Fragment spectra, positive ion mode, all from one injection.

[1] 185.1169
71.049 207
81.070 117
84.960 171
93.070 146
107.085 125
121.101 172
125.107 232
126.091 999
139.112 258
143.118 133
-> Losses from the precursor: CH2O2 to 139.112, CH2O2 + H2O to 121.101. Ion formula probably C10H17O3+. Some main peaks are unassigned, so the spectrum may be mixed. tR 246 s.

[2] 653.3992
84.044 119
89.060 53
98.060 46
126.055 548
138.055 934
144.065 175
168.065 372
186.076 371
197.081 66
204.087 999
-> [M+H]+ of C34H56N2O10; a weak lead is CC(=O)NC1C(OC2CCC3(C)C(C2)CC(O)C2C3CCC3(C)C(C(C)CCC(=O)NCC(=O)O)CCC23)OC(CO)C(O)C1O or something close to it. (p = 0.51). tR 243 s.
Candidates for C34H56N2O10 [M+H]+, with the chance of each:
  CC(=O)NC1C(OC2CC3CC(O)CCC3(C)C3CCC4(C)C(C(C)CCC(=O)NCC(=O)O)CCC4C23)OC(CO)C(O)C1O, p=30%
  CC(=O)NC1C(OC2CCC3(C)C(C2)CC(O)C2C3CCC3(C)C(C(C)CCC(=O)NCC(=O)O)CCC23)OC(CO)C(O)C1O, p=20%
  something else, p=50%

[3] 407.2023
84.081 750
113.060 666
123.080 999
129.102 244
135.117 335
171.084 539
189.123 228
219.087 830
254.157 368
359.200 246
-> Losses from the precursor: CH4S to 359.200. Likely formula C18H34N2O4S2 ([M+H]+, ion C18H35N2O4S2+). This scan alone may not settle the call. (p = 0.83). tR 249 s.
Candidates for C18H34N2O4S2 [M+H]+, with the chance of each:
  CSCCC(CCCCC(=O)NCCCCC(NC(C)=O)C(=O)O)SC (in silico), p=10%
  something else, p=90%

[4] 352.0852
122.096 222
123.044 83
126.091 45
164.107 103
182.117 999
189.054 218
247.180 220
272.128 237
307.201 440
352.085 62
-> Losses from the precursor: SO3 to 272.128. Low-mass fragments fit 164.107 C10H14NO+, 123.044 C7H7O2+, 122.096 C8H12N+. Formula: undetermined. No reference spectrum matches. tR 244 s.

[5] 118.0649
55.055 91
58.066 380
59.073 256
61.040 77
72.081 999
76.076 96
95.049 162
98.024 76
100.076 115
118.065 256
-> Ion formula probably C8H8N+. tR 238 s.

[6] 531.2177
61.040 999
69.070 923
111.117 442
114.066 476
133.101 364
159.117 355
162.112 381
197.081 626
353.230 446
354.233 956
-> Ion formula probably C26H36NaO10+. This ion alone may not settle the call. (p = 0.59). tR 241 s.

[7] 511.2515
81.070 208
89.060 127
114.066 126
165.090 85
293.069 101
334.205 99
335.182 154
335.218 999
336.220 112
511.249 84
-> Losses from the precursor: C6H8O6 to 335.218. Ion formula probably C24H40NaO10+. (p = 0.51). tR 237 s.

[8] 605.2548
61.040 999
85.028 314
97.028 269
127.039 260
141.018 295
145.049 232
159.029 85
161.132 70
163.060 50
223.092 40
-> Low-mass fragments fit 161.132 C12H17+, 127.039 C6H7O3+, 97.028 C5H5O2+, 85.028 C4H5O2+. Formula candidates: C26H41N2O14+ (97% of fragment height). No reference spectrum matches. tR 245 s.

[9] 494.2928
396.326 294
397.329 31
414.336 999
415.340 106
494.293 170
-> Losses from the precursor: SO3 to 414.336. Likely formula C27H43NO5S ([M+H]+, ion C27H44NO5S+). (p = 0.81). tR 239 s.

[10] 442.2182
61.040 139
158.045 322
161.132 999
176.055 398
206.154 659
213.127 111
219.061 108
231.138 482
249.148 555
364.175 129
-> Low-mass fragments fit 161.132 C12H17+. Formula candidates: C20H32N3O8+ (100% of fragment height). The first would be C20H31N3O8 as [M+H]+. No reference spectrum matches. tR 234 s.

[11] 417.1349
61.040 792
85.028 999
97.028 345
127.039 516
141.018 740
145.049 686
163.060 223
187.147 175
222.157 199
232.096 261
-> Ion formula probably C13H25N2O13+. This ion alone may not settle the call. (p = 0.69). tR 245 s.

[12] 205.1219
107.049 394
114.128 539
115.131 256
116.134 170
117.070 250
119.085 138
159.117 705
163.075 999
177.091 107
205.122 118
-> Losses from the precursor: C2H4 to 177.091, C3H6 to 163.075, CH2O2 to 159.117. Likely 2-Hydroxyibuprofen, CC(C(=O)O)c1ccc(CC(C)(C)O)cc1 or a close isomer (C13H18O3, [M+H-H2O]+). (p = 0.79). tR 228 s.
Candidates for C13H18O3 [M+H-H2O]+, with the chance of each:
  2-Hydroxyibuprofen, CC(C(=O)O)c1ccc(CC(C)(C)O)cc1, p=49%
  1-Hydroxyibuprofen, CC(C(=O)O)c1ccc(C(O)C(C)C)cc1, p=3%
  something else, p=48%

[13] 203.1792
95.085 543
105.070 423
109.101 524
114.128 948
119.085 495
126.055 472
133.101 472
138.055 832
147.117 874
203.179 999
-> Losses from the precursor: C4H8 to 147.117. The ion is C15H23+. (p = 1.00). tR 250 s.

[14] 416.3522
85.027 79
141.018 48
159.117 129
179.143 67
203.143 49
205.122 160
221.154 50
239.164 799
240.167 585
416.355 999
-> Low-mass fragments fit 159.117 C12H15+. Formula: undetermined. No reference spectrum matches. tR 230 s.

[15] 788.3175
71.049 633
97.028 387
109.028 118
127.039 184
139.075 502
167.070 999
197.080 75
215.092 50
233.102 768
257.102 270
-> Ion formula probably C32H54NO21+. (p = 0.51). tR 256 s.

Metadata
Species: Homo sapiens
Instrument: Q Exactive
Study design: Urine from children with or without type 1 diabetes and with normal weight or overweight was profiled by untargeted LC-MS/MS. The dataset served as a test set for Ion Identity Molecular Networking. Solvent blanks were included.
This injection: material: urine; clinical group: no diabetes, overweight; method: C18 RP-UHPLC, positive mode, Q Exactive
Dataset: IIN - Seed Urine Data
Keywords: Urine, Diabetes, Human
MassIVE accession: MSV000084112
